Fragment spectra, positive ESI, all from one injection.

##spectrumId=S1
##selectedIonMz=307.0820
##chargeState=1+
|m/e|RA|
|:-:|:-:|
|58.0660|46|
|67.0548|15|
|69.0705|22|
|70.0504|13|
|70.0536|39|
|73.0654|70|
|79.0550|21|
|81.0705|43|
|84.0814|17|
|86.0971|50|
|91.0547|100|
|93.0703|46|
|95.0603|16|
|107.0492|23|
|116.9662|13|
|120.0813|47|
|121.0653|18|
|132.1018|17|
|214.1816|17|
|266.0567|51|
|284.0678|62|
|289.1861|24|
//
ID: Composition C16H11N4O3+; not identified further. This scan alone may not settle the call. Eluted at 4.3 min.

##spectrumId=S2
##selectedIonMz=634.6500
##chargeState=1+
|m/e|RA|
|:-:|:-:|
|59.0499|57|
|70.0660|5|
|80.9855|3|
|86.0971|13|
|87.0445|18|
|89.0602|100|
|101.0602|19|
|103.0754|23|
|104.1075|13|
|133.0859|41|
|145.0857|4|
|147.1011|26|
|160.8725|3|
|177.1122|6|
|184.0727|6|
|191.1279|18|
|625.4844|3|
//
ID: Small ions: 104.1075 C5H14NO+, 89.0602 C4H9O2+, 87.0445 C4H7O2+, 86.0971 C5H12N+, 59.0499 C3H7O+. Possible markers: 89.0602 (polyethylene glycol unit). Eluted at 4.5 min.

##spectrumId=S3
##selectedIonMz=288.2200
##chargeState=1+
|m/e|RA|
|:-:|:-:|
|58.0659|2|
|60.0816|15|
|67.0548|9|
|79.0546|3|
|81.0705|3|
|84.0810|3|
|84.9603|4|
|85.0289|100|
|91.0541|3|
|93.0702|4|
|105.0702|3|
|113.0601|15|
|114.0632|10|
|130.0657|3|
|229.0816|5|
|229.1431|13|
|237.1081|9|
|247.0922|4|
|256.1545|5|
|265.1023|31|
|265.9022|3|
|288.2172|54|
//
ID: Tentative composition C15H30NO4+. Eluted at 4.3 min.
Fragment ions: 60.0816 C3H10N+ | 67.0548 C5H7+ | 85.0289 C4H5O2+ | 113.0601 C6H9O2+ | 229.1431 C12H21O4+ loss of C3H9N | 288.2172 C15H30NO4+ (precursor)

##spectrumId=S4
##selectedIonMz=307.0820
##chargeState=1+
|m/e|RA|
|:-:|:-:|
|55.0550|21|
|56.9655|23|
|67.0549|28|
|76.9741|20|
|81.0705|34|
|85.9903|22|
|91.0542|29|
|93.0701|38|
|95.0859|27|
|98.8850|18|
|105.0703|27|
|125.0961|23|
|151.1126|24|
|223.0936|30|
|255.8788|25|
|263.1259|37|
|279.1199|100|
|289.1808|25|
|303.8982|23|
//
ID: Tentative composition C16H11N4O3+. The call may need more than this one scan. Eluted at 4.5 min.

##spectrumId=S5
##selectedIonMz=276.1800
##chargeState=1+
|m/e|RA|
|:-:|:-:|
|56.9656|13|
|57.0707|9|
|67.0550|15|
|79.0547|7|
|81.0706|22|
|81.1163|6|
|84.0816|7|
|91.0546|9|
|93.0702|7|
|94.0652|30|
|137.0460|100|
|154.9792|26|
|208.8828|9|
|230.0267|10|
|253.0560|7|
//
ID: Tentative composition C13H26NO5+. The call may need more than this one scan. Eluted at 4.4 min.
Fragment ions: 57.0707 C4H9+ | 67.0550 C5H7+ | 79.0547 C6H7+ | 81.0706 C6H9+ | 84.0816 C5H10N+ | 91.0546 C7H7+ | 93.0702 C7H9+ | 94.0652 C6H8N+ | 137.0460 C4H9O5+

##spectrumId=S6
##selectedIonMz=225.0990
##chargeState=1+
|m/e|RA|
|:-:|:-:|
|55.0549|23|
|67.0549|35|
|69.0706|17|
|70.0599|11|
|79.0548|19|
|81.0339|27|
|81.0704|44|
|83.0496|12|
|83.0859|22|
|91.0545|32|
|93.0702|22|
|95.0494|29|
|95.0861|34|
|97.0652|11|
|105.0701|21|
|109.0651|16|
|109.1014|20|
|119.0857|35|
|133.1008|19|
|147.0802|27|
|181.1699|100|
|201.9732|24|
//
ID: Small ions: 119.0857 C9H11+, 109.1014 C8H13+, 105.0701 C8H9+, 95.0861 C7H11+, 93.0702 C7H9+, 91.0545 C7H7+, 83.0859 C6H11+, 81.0704 C6H9+, 79.0548 C6H7+, 69.0706 C5H9+, 67.0549 C5H7+, 55.0549 C4H7+. Possible markers: 91.0545 (benzyl or tropylium). Eluted at 4.3 min.

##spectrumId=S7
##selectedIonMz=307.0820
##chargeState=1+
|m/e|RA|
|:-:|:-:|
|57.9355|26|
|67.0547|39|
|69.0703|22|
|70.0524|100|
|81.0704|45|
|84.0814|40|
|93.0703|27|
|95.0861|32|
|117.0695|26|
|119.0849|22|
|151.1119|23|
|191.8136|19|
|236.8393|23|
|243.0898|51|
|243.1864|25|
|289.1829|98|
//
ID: Small ions: 95.0861 C7H11+, 93.0703 C7H9+, 84.0814 C5H10N+, 81.0704 C6H9+, 69.0703 C5H9+, 67.0547 C5H7+. Possible markers: 84.0814 (lysine or pipecolate immonium). Eluted at 4.4 min.

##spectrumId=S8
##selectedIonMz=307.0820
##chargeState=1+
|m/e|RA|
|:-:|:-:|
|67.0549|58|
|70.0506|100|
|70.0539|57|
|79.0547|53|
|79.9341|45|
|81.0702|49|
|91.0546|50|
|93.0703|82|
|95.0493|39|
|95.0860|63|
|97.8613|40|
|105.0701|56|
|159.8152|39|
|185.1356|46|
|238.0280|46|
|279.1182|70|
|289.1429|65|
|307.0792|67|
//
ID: Tentative composition C16H11N4O3+. The call may need more than this one scan. Eluted at 4.5 min.

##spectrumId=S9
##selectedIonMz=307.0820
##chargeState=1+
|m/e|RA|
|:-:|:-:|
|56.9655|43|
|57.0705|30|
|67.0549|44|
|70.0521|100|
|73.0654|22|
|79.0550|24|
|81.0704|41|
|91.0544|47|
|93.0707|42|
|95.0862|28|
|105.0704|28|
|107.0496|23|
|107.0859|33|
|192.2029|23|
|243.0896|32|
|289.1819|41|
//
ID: Tentative composition C16H11N4O3+. This scan alone may not settle the call. Eluted at 4.3 min.

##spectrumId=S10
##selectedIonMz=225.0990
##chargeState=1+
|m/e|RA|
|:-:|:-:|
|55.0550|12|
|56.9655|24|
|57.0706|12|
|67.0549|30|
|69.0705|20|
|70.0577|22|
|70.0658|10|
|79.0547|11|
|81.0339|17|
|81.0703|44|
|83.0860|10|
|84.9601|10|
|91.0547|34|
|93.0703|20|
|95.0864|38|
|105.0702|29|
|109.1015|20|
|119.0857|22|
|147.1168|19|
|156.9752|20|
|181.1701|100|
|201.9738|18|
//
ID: Small ions: 119.0857 C9H11+, 109.1015 C8H13+, 105.0702 C8H9+, 95.0864 C7H11+, 93.0703 C7H9+, 91.0547 C7H7+, 83.0860 C6H11+, 81.0703 C6H9+, 79.0547 C6H7+, 70.0658 C4H8N+, 69.0705 C5H9+, 67.0549 C5H7+, 57.0706 C4H9+, 55.0550 C4H7+. Possible markers: 91.0547 (benzyl or tropylium). Eluted at 4.4 min.

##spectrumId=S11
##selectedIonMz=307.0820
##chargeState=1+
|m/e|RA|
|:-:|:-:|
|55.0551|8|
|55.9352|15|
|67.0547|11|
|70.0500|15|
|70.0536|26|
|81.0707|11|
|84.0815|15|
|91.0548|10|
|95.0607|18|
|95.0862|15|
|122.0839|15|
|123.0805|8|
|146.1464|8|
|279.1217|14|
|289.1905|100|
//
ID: Tentative composition C16H11N4O3+. This scan alone may not settle the call. Eluted at 4.4 min.

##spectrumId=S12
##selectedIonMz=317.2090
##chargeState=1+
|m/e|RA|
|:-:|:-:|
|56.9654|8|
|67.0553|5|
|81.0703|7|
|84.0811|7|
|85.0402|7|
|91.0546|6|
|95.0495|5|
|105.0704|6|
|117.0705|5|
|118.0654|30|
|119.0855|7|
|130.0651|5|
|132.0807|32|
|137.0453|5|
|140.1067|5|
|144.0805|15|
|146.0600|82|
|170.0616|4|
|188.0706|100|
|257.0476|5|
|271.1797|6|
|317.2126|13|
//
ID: Tentative composition C20H29O3+. This scan alone may not settle the call. Some main peaks are unassigned, so the spectrum may be mixed. Eluted at 4.3 min.

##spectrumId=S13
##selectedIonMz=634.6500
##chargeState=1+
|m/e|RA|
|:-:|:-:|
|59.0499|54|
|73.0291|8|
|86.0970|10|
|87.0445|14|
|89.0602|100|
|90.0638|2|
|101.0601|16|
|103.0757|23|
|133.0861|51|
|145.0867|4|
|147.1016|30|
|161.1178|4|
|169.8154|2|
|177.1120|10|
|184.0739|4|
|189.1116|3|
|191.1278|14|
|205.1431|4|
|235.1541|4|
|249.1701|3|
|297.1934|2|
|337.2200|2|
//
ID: Small ions: 89.0602 C4H9O2+, 87.0445 C4H7O2+, 86.0970 C5H12N+, 73.0291 C3H5O2+, 59.0499 C3H7O+. Possible markers: 89.0602 (polyethylene glycol unit). Eluted at 4.5 min.

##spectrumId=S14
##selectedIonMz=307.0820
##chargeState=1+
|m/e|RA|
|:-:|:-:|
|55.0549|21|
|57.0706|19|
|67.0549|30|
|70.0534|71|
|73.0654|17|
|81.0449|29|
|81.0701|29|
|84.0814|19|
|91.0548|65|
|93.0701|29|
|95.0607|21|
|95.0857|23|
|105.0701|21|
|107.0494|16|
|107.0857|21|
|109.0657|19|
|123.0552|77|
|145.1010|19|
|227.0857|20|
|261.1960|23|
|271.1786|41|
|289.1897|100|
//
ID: Tentative composition C16H11N4O3+. This scan alone may not settle the call. Eluted at 4.3 min.

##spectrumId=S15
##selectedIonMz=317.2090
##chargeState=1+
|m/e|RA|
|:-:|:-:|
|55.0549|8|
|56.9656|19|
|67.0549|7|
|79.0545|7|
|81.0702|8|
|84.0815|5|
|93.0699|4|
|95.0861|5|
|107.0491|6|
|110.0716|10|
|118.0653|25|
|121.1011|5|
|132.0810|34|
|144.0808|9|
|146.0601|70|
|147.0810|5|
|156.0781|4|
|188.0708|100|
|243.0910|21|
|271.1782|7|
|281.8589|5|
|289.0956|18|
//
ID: Tentative composition C20H29O3+. This scan alone may not settle the call. Some main peaks are unassigned, so the spectrum may be mixed. Eluted at 4.3 min.

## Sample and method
Species: Papio
Mass spectrometer: Q Exactive
Preparation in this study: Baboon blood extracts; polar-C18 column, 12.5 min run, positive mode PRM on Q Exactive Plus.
Material: blood
Method: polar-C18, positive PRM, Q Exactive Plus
Title: Massive UTEP BB Pos PRM 04192019
